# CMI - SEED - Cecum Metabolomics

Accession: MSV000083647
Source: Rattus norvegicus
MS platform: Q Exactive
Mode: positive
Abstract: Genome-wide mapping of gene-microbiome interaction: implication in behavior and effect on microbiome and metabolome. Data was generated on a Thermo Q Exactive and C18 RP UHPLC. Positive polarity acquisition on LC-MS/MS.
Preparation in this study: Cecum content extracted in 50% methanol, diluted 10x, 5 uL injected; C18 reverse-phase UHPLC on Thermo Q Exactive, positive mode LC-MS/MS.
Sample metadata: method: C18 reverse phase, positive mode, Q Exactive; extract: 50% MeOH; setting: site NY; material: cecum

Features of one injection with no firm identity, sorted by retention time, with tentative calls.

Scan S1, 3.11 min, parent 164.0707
m/z 136.0755; 1.00 <C8H10NO+ loss of CO> | 137.0793; 0.05 | 140.0705; 0.04 | 164.0704; 0.24 <C9H10NO2+ (precursor)>.
Call: Ion formula probably C9H10NO2+. This scan alone may not settle the call. Confidence 0.90.

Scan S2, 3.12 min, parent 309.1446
m/z 71.0858; 0.22 <C5H11+> | 81.0699; 0.05 <C6H9+> | 86.0961; 0.03 <C5H12N+> | 99.0802; 0.16 <C6H11O+> | 126.0910; 0.08 <C7H12NO+> | 139.0499; 0.26 <C6H7N2O2+> | 228.0483; 0.36 | 229.0559; 0.13 | 261.0251; 0.04 | 291.1349; 0.06 | 291.1701; 0.06 | 309.1429; 1.00 <C15H21N2O5+ (precursor)>.
Call: Ion C15H21N2O5+, likely [M+H]+ of C15H20N2O5; structure open. This scan alone may not settle the call. Confidence 0.88.

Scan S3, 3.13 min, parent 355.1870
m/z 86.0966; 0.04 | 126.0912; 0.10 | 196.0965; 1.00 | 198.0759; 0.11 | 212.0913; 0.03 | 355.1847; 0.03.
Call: Low-mass fragments fit 126.0912 C7H12NO+. Candidate ion formulas, none certain: C17H27N2O6+ (score 0.17, explains 90%). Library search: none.

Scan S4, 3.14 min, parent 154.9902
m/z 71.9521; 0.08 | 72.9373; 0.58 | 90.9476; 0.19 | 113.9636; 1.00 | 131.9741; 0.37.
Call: Likely inorganic or metal-containing ion. Confidence 0.80.

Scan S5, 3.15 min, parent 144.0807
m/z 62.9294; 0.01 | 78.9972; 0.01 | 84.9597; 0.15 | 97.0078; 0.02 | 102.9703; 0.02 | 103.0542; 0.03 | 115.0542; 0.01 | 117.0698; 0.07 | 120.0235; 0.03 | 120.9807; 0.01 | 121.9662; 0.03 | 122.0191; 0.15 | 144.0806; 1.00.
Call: Ion formula C10H10N+; adduct and structure open. This ion alone may not settle the call.

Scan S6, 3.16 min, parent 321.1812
m/z 51.0701; 0.03 | 55.0547; 0.05 <C4H7+> | 83.0859; 0.08 <C6H11+> | 86.0965; 0.08 <C5H12N+> | 108.0807; 0.23 <C7H10N+> | 126.0913; 0.24 <C7H12NO+> | 154.8535; 0.04 | 178.0869; 0.04 <C10H12NO2+> | 196.0966; 1.00 <C10H14NO3+> | 233.2049; 0.05 | 261.1584; 0.09 | 303.1693; 0.07 <C17H23N2O3+ loss of H2O> | 312.1488; 0.05 | 321.1805; 0.35 <C17H25N2O4+ (precursor)>.
Call: Ion formula probably C17H25N2O4+. Confidence 0.81.

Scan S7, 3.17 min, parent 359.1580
m/z 70.0654; 0.04 <C4H8N+> | 86.0965; 0.78 <C5H12N+> | 87.0999; 0.04 | 188.0319; 0.02 | 199.1802; 0.23 | 200.1845; 0.03 | 204.0627; 0.45 <C9H11NNaO3+> | 206.0432; 0.05 <C8H9NNaO4+> | 227.1761; 0.04 | 245.1856; 0.05 | 278.7367; 0.03 | 359.1578; 1.00 <C17H24N2NaO5+ (precursor)>.
Call: Ion C17H24N2NaO5+, likely [M+Na]+ of C17H24N2O5; structure open. Confidence 0.78.

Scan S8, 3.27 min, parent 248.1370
m/z 70.0656; 0.08 <C4H8N+> | 72.0810; 0.23 <C4H10N+> | 84.9598; 0.07 | 101.0923; 0.07 | 120.0807; 0.64 <C8H10N+> | 121.0842; 0.06 | 178.0587; 0.36 <C6H9N3NaO2+ loss of C5H10> | 248.1368; 1.00 <C11H19N3NaO2+ (precursor)>.
Call: Ion formula probably C11H19N3NaO2+. This scan alone may not settle the call. Confidence 0.80.

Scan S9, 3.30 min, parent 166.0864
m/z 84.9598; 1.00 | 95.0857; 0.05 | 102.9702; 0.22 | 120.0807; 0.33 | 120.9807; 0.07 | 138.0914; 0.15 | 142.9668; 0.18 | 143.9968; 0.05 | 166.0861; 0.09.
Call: Ion formula C9H12NO2+; adduct and structure open. Some main peaks are unassigned, so the spectrum may be mixed.

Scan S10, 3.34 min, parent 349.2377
m/z 81.0700; 0.18 <C6H9+> | 91.0542; 0.04 <C7H7+> | 95.0858; 0.06 <C7H11+> | 105.0699; 0.06 <C8H9+> | 107.0856; 0.16 <C8H11+> | 119.0852; 0.04 <C9H11+> | 121.1009; 0.05 <C9H13+> | 131.0852; 0.04 <C10H11+> | 135.0804; 0.05 <C9H11O+> | 145.1011; 0.05 <C11H13+> | 147.1169; 0.19 <C11H15+> | 159.1171; 0.04 <C12H15+> | 171.1166; 0.06 <C13H15+> | 173.1324; 0.06 <C13H17+> | 199.1483; 0.05 <C15H19+> | 213.1283; 0.05 | 277.1954; 0.06 <C21H25+ loss of H8O4> | 279.0707; 0.04 | 285.2219; 0.04 <C20H29O+ loss of CH2O2 + H2O> | 295.2059; 0.12 <C21H27O+ loss of 3 H2O> | 313.2165; 0.08 <C21H29O2+ loss of 2 H2O> | 349.2378; 1.00 <C21H33O4+ (precursor)>.
Call: Tentatively Alfadolone, CC12CC(=O)C3C(CCC4CC(O)CCC43C)C1CCC2C(=O)CO (C21H32O4, [M+H]+). Confidence 0.63.
Structure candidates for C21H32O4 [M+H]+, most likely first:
- Alfadolone, CC12CC(=O)C3C(CCC4CC(O)CCC43C)C1CCC2C(=O)CO 0.63
- CC(=O)C1(O)CCC2C3CCC4CC(O)CCC4(C)C3C(=O)CC21C 0.05
- CC12CCC(O)CC1CCC1C2CCC2(C)C1CC1OC12C(=O)CO 0.04
- none of these 0.28

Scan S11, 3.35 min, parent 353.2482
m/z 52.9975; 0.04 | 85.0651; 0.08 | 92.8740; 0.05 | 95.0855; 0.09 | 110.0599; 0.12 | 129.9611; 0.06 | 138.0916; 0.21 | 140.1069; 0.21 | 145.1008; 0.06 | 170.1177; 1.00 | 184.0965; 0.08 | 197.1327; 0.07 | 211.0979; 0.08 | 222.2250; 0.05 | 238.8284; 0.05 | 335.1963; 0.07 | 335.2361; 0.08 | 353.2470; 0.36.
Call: Low-mass fragments fit 145.1008 C11H13+, 140.1069 C8H14NO+, 138.0916 C8H12NO+, 110.0599 C6H8NO+, 95.0855 C7H11+, 85.0651 C5H9O+. No formula scored well. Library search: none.

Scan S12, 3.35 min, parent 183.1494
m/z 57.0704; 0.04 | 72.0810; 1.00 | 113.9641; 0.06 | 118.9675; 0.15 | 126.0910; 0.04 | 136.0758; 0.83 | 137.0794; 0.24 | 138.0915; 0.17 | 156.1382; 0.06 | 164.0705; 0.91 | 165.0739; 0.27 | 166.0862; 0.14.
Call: Ion formula C10H19N2O+; adduct and structure open. Some main peaks are unassigned, so the spectrum may be mixed.

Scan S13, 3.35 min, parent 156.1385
m/z 55.0547; 0.04 <C4H7+> | 56.9653; 0.05 | 57.0703; 0.18 <C4H9+ loss of C5H9NO> | 72.0810; 1.00 <C4H10N+ loss of C5H8O> | 72.9373; 0.09 | 97.0285; 0.32 | 113.9636; 0.12 | 114.9652; 0.08 | 115.9641; 0.15 | 129.0693; 0.07.
Call: Ion C9H18NO+, likely [M+H]+ of C9H17NO; structure open. Confidence 0.78.

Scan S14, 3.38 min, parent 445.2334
m/z 72.0810; 0.60 <C4H10N+> | 137.0596; 0.53 <C8H9O2+> | 179.0703; 0.18 <C10H11O3+> | 249.1588; 0.04 <C14H21N2O2+> | 250.1436; 1.00 <C14H20NO3+> | 251.1469; 0.07 | 267.1701; 0.72 <C14H23N2O3+> | 268.1732; 0.04 | 445.2332; 0.17 <C24H33N2O6+ (precursor)>.
Call: Tentatively JBIR-94, COc1cc(CCC(=O)NCCCCNC(=O)CCc2ccc(O)c(OC)c2)ccc1O (C24H32N2O6, [M+H]+). Confidence 0.70.
Structure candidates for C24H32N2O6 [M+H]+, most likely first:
- JBIR-94, COc1cc(CCC(=O)NCCCCNC(=O)CCc2ccc(O)c(OC)c2)ccc1O 0.70
- none of these 0.30

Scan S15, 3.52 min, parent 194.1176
m/z 58.0656; 0.19 <C3H8N+> | 71.9521; 0.14 | 107.0491; 0.04 <C7H7O+ loss of C4H9NO> | 111.9682; 0.04 | 112.9785; 0.05 | 130.9884; 0.05 | 135.0439; 0.63 <C8H7O2+ loss of C3H9N> | 136.0473; 0.03 | 148.0755; 0.04 <C9H10NO+ loss of C2H6O> | 152.0708; 0.03 <C8H10NO2+ loss of C3H6> | 194.1174; 1.00 <C11H16NO2+ (precursor)>.
Call: Ion C11H16NO2+, likely [M]+ of C11H16NO2; structure open. Confidence 0.81.
Structure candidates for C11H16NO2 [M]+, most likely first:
- (4-carboxyphenyl)methyl-trimethylazanium, C[N+](C)(C)Cc1ccc(C(=O)O)cc1 0.48
- (3-carboxyphenyl)methyl-trimethylazanium, C[N+](C)(C)Cc1cccc(C(=O)O)c1 0.03
- none of these 0.49

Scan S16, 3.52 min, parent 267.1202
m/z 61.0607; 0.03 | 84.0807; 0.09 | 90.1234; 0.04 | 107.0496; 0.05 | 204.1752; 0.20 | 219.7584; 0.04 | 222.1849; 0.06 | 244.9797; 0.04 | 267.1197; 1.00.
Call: Low-mass fragments fit 84.0807 C5H10N+. Often a marker: 84.0807 (lysine or pipecolate immonium); isomers are possible. No formula scored well. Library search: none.

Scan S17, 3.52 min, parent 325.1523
m/z 146.0577; 0.17 <C7H9NNaO+> | 202.0837; 1.00 <C10H13NNaO2+> | 203.0864; 0.04 | 281.1619; 0.03 | 325.1518; 0.21 <C17H22N2NaO3+ (precursor)>.
Call: Ion C17H22N2NaO3+, likely [M+Na]+ of C17H22N2O3; structure open. Confidence 0.73.

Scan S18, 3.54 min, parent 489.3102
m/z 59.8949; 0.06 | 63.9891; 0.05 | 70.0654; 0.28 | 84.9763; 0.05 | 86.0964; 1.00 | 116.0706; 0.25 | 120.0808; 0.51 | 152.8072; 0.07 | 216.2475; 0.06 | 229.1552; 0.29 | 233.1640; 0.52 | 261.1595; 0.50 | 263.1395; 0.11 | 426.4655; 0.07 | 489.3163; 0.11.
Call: Candidate ion formulas, none certain: C31H41N2O3+ (score 0.61, explains 77%). The first would be C31H40N2O3 as [M+H]+. If C31H41N2O3+: assigned ions: 263.1395 C14H19N2O3+, 261.1595 C15H21N2O2+, 233.1640 C14H21N2O+, 229.1552 C11H21N2O3+, 120.0808 C8H10N+, 116.0706 C5H10NO2+, 86.0964 C5H12N+, 70.0654 C4H8N+. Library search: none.

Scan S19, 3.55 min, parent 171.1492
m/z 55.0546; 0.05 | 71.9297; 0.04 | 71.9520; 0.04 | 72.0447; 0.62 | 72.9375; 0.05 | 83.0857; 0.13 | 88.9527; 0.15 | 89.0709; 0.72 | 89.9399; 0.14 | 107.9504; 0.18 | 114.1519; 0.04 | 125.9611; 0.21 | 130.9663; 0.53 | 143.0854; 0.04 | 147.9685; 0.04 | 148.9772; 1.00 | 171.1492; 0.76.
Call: Ion formula probably C9H19N2O+.

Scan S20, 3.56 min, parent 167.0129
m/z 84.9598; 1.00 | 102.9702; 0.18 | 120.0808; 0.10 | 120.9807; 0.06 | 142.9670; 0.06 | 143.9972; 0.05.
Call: Reads as calcium adduct ion (CaC5H7N2O2+). Confidence 0.86.

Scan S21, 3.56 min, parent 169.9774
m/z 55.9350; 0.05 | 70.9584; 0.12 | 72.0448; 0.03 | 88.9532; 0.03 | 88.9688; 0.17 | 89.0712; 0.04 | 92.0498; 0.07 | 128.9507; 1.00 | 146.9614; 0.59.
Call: Likely inorganic or metal-containing ion. Confidence 0.80.

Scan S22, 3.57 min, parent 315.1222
m/z 107.0492; 0.43 <C7H7O+> | 123.0442; 0.15 <C7H7O2+> | 133.0649; 1.00 <C9H9O+> | 149.0597; 0.57 <C9H9O2+> | 150.0631; 0.03 | 261.0911; 0.04 | 279.1013; 0.21 <C18H15O3+ loss of 2 H2O> | 297.1108; 0.18 | 315.1235; 0.05 <C18H19O5+ (precursor)>.
Call: [M+H]+ of C18H18O5; a weak lead is 6-Hydroxyenterolactone, O=C1OCC(Cc2cccc(O)c2)C1Cc1cc(O)ccc1O or something close to it. Confidence 0.52.
Structure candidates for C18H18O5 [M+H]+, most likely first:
- 5-Hydroxyenterolactone, O=C1OCC(Cc2cccc(O)c2)C1Cc1cc(O)cc(O)c1 0.26
- 4'-Hydroxyenterolactone, O=C1OCC(Cc2ccc(O)c(O)c2)C1Cc1cccc(O)c1 0.10
- 4-Hydroxyenterolactone, O=C1OCC(Cc2cccc(O)c2)C1Cc1ccc(O)c(O)c1 0.08
- 6'-Hydroxyenterolactone, O=C1OCC(Cc2cc(O)ccc2O)C1Cc1cccc(O)c1 0.04
- 6-Hydroxyenterolactone, O=C1OCC(Cc2cccc(O)c2)C1Cc1cc(O)ccc1O 0.04
- none of these 0.48
